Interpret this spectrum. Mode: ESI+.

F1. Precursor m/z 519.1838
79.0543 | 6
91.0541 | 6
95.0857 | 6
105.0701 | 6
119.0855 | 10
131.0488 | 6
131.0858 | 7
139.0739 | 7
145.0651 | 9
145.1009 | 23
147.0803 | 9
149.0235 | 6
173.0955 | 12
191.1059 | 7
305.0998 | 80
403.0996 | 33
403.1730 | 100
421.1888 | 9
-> Peaks explained: 403.1730 C20H28NaO7+, 403.0996 C18H20NaO9+, 305.0998 C14H18NaO6+. Tentative composition C24H32NaO11+. Confidence 0.51. RT = 14.5 min

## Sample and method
Source given for the study: environmental samples
Mass spectrometer: Q Exactive
Preparation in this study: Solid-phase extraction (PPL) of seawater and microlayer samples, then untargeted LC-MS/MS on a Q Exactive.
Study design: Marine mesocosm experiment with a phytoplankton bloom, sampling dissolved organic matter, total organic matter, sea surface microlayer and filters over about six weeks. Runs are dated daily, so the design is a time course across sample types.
Setting: seaspray mesocosm
Extract: solid-phase extraction (PPL)
Material: total organic matter
Dataset: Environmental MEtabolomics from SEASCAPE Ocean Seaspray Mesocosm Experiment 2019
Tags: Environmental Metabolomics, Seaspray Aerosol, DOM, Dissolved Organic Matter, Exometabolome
